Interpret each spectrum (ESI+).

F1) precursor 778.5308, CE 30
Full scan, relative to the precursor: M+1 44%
83.049 -> 3
87.044 -> 9 "C4H7O2+"
89.060 -> 17 "C4H9O2+"
95.085 -> 12 "C7H11+"
99.044 -> 8 "C5H7O2+"
109.101 -> 6 "C8H13+"
111.044 -> 6 "C6H7O2+"
121.101 -> 2
123.117 -> 4
125.060 -> 2
133.086 -> 11 "C6H13O3+"
137.132 -> 2
155.070 -> 5 "C8H11O3+"
245.226 -> 2
289.252 -> 3
307.263 -> 100 "C20H35O2+"
308.266 -> 4
ID: Ion formula probably C40H76NO13+. tR 7.0 min.

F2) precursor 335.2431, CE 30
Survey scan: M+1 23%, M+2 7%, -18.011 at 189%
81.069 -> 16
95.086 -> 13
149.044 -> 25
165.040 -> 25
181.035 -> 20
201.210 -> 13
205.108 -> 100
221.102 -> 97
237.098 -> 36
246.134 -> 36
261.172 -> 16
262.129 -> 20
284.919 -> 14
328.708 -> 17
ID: Fragments with one fitting formula: 165.040 C6H5N4O2+, 149.044 C5H9O5+, 95.086 C7H11+. Formula: undetermined. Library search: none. tR 7.0 min.

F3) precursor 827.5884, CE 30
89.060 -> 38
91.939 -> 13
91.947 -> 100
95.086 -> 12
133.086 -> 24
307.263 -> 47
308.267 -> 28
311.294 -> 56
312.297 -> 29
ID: Fragments with one fitting formula: 133.086 C6H13O3+, 95.086 C7H11+, 89.060 C4H9O2+. Often a marker: 133.086 (polyethylene glycol unit), 89.060 (polyethylene glycol unit); isomers are possible. Formula: undetermined. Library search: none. The spectrum may be mixed. tR 7.0 min.

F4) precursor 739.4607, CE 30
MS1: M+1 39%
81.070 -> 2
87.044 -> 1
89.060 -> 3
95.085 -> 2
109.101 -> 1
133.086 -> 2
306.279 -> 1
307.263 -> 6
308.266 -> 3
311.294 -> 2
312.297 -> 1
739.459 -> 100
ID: Fragments with one fitting formula: 133.086 C6H13O3+, 109.101 C8H13+, 95.085 C7H11+, 89.060 C4H9O2+, 87.044 C4H7O2+, 81.070 C6H9+. Often a marker: 133.086 (polyethylene glycol unit), 89.060 (polyethylene glycol unit); isomers are possible. Formula: undetermined. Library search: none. tR 7.0 min.

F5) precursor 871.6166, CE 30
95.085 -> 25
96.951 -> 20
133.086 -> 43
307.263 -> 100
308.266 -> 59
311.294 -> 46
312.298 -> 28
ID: Fragments with one fitting formula: 133.086 C6H13O3+, 95.085 C7H11+. Often a marker: 133.086 (polyethylene glycol unit); isomers are possible. Formula: undetermined. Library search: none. The spectrum may be mixed. tR 7.0 min.

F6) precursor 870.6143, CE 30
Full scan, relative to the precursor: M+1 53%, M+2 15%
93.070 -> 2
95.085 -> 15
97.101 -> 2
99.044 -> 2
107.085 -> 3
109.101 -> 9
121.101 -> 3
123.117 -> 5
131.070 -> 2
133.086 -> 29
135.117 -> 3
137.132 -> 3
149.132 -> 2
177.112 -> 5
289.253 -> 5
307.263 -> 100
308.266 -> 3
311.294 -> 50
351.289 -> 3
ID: Fragments with one fitting formula: 133.086 C6H13O3+, 109.101 C8H13+, 95.085 C7H11+. Often a marker: 133.086 (polyethylene glycol unit); isomers are possible. Formula: undetermined. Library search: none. tR 7.0 min.

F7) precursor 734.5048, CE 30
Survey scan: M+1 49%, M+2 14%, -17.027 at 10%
81.070 -> 11 "C6H9+"
83.049 -> 2
83.086 -> 3
87.044 -> 8 "C4H7O2+"
89.060 -> 13 "C4H9O2+"
95.085 -> 11 "C7H11+"
99.044 -> 6 "C5H7O2+"
109.101 -> 6 "C8H13+"
111.044 -> 6 "C6H7O2+"
121.101 -> 2
123.117 -> 4
125.060 -> 2
133.086 -> 9 "C6H13O3+"
137.132 -> 3
155.070 -> 4 "C8H11O3+"
184.073 -> 11 "C9H12O4+•"
245.226 -> 3
289.252 -> 2
307.263 -> 100 "C20H35O2+"
308.266 -> 4
ID: Ion formula probably C38H72NO12+. tR 7.0 min.

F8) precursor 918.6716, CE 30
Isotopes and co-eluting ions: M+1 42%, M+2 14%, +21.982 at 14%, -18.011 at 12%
133.086 -> 12 "C6H13O3+"
311.294 -> 100 "C20H39O2+"
312.297 -> 4
ID: Tentatively CCCCCCCCCCCCCCCCCC(=O)OCCOCCOCCOCCOCCOCCOCCOCCOCCOCCOCCOCCOCCOCCO or a related isomer (C46H92O16, [M+NH4]+). Class: Fatty Acyls. tR 7.1 min.
Chance of each structure for C46H92O16 [M+NH4]+: CCCCCCCCCCCCCCCCCC(=O)OCCOCCOCCOCCOCCOCCOCCOCCOCCOCCOCCOCCOCCOCCO (68%); other (32%)

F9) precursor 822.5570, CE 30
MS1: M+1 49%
87.044 -> 10 "C4H7O2+"
89.060 -> 20 "C4H9O2+"
95.085 -> 12 "C7H11+"
99.044 -> 10 "C5H7O2+"
109.101 -> 7 "C8H13+"
111.044 -> 6 "C6H7O2+"
121.101 -> 2
123.117 -> 4
125.060 -> 3
131.070 -> 2
133.086 -> 14 "C6H13O3+"
137.132 -> 2
151.148 -> 2
155.070 -> 6 "C8H11O3+"
245.226 -> 2
289.253 -> 3
307.263 -> 100 "C20H35O2+"
308.265 -> 2
351.289 -> 2
ID: C42H80NO14+; most likely C42H76O14 as [M+NH4]+. No structure assigned. tR 7.0 min.

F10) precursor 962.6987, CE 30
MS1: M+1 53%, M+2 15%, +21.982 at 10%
107.072 -> 4
133.086 -> 11 "C6H13O3+"
311.294 -> 100 "C20H39O2+"
312.298 -> 4
ID: C48H100NO17+; most likely C48H96O17 as [M+NH4]+. No structure assigned. tR 7.0 min.
Chance of each structure for C48H96O17 [M+NH4]+: CCCCCCCCCCCCCCCCCC(=O)OCCOCCOCCOCCOCCOCCOCCOCCOCCOCCOCCOCCOCCOCCOCCO (in silico) (16%); other (84%)

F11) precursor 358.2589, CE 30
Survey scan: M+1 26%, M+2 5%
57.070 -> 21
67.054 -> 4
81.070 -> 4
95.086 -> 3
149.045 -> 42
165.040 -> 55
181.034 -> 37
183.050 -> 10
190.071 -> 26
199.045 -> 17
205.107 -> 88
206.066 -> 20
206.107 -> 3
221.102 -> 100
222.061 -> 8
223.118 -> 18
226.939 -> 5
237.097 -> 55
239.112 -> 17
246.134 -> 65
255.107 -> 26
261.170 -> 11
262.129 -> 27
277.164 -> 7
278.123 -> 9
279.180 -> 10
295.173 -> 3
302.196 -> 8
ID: Fragments with one fitting formula: 149.045 C5H9O5+, 57.070 C4H9+. Formula: undetermined. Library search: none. tR 7.0 min.

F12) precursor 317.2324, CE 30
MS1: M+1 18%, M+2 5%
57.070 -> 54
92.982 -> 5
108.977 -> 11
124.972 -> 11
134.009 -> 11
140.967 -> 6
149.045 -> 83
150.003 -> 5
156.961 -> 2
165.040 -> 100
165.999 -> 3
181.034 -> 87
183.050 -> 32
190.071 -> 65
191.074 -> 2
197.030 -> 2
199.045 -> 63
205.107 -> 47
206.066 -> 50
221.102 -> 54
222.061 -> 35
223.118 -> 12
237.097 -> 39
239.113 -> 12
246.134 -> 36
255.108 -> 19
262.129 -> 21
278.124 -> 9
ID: Fragments with one fitting formula: 149.045 C5H9O5+, 57.070 C4H9+. Formula: undetermined. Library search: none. tR 7.0 min.

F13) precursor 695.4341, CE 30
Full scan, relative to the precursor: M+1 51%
81.070 -> 2 "C6H9+"
87.044 -> 1 "C4H7O2+"
89.060 -> 4 "C4H9O2+"
95.085 -> 2 "C7H11+"
109.101 -> 1 "C8H13+"
123.117 -> 1 "C9H15+"
133.086 -> 3 "C6H13O3+"
137.132 -> 1 "C10H17+"
307.263 -> 10 "C20H35O2+"
308.266 -> 4
311.294 -> 1 "C20H39O2+"
353.266 -> 1 "C19H38NaO4+"
695.434 -> 100 "C36H64NaO11+ precursor"
ID: Ion formula probably C36H64NaO11+. This ion alone may not settle the call. tR 7.0 min.

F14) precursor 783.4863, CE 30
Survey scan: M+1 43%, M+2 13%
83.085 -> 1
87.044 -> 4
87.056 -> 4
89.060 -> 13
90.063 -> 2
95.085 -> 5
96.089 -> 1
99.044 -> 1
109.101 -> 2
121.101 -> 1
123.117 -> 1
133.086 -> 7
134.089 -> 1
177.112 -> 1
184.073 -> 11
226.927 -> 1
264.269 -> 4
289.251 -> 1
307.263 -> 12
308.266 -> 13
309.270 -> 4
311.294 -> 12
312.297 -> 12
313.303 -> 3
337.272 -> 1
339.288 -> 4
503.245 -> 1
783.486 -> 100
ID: Fragments with one fitting formula: 133.086 C6H13O3+, 123.117 C9H15+, 121.101 C9H13+, 109.101 C8H13+, 95.085 C7H11+, 89.060 C4H9O2+, 87.056 C3H7N2O+, 87.044 C4H7O2+, 83.085 C6H11+. Often a marker: 133.086 (polyethylene glycol unit), 89.060 (polyethylene glycol unit); isomers are possible. Formula: undetermined. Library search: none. tR 7.0 min.

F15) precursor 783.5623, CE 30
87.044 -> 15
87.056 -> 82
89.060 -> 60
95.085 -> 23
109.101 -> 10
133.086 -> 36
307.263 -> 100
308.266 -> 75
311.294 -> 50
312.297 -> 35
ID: Fragments with one fitting formula: 133.086 C6H13O3+, 109.101 C8H13+, 95.085 C7H11+, 89.060 C4H9O2+, 87.056 C3H7N2O+, 87.044 C4H7O2+. Often a marker: 133.086 (polyethylene glycol unit), 89.060 (polyethylene glycol unit); isomers are possible. Formula: undetermined. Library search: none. The spectrum may be mixed. tR 7.0 min.

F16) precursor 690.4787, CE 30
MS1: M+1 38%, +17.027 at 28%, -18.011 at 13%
81.070 -> 11 "C6H9+"
83.085 -> 3
87.044 -> 9 "C4H7O2+"
89.060 -> 12 "C4H9O2+"
95.085 -> 13 "C7H11+"
97.101 -> 2
99.044 -> 6 "C5H7O2+"
109.101 -> 8 "C8H13+"
111.044 -> 6 "C6H7O2+"
123.117 -> 4
133.086 -> 6 "C6H13O3+"
135.117 -> 2
137.133 -> 2
151.147 -> 2
155.070 -> 3
245.226 -> 3
307.263 -> 100 "C20H35O2+"
308.265 -> 4
309.281 -> 2
313.274 -> 5 "C19H37O3+"
314.278 -> 4
ID: C36H68NO11+; most likely C36H64O11 as [M+NH4]+. No structure assigned. tR 7.1 min.

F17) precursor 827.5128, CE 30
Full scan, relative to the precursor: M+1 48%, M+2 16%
87.044 -> 1 "C4H7O2+"
89.060 -> 2 "C4H9O2+"
91.939 -> 1
91.948 -> 5
95.085 -> 1 "C7H11+"
133.086 -> 2 "C6H13O3+"
307.263 -> 3 "C20H35O2+"
308.267 -> 1
311.294 -> 6 "C20H39O2+"
312.297 -> 2
827.511 -> 100 "C42H76NaO14+ precursor"
ID: C42H76NaO14+; most likely C42H76O14 as [M+Na]+. No structure assigned. This ion alone may not settle the call. tR 7.0 min.

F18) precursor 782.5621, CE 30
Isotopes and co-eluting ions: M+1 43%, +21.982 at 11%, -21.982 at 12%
83.086 -> 3
87.044 -> 7 "C4H7O2+"
87.056 -> 9
89.060 -> 41 "C4H9O2+"
93.070 -> 2
95.085 -> 15 "C7H11+"
99.044 -> 2
107.085 -> 2
109.101 -> 8 "C8H13+"
121.101 -> 3
123.117 -> 4 "C9H15+"
133.086 -> 26 "C6H13O3+"
135.117 -> 2
137.133 -> 3
177.112 -> 4
184.074 -> 2
289.252 -> 4 "C20H33O+"
307.263 -> 100 "C20H35O2+"
308.266 -> 4
311.294 -> 53 "C20H39O2+"
312.298 -> 2
351.289 -> 3
ID: C40H80NO13+; most likely C40H76O13 as [M+NH4]+. No structure assigned. This scan alone may not settle the call. tR 7.0 min.
Chance of each structure for C40H76O13 [M+NH4]+: CCCCCC=CCC=CCCCCCCCC(=O)OCCOCCOCCOCCOCCOCCOCCOCCOCCOCCOCCO (in silico) (14%); other (86%)

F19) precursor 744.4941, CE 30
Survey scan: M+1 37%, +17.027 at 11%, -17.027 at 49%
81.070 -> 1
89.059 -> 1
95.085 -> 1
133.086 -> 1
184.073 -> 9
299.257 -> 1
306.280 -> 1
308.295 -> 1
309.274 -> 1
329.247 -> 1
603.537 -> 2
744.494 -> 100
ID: Fragments with one fitting formula: 133.086 C6H13O3+, 95.085 C7H11+, 89.059 C4H9O2+, 81.070 C6H9+. Formula candidates: C43H71NO7P+ (score 0.22, explains 94%). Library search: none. tR 7.1 min.

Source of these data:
Species: Lacticaseibacillus casei
Acquired on: Thermo Orbitrap Exploris 120
Sample metadata: time: 2 hours; medium: MRS; dose: 1.5 mM; treatment: hydrogen peroxide oxidative stress; material: bacterial cells; genotype: evolved strain; method: positive ion mode, reversed phase
Project: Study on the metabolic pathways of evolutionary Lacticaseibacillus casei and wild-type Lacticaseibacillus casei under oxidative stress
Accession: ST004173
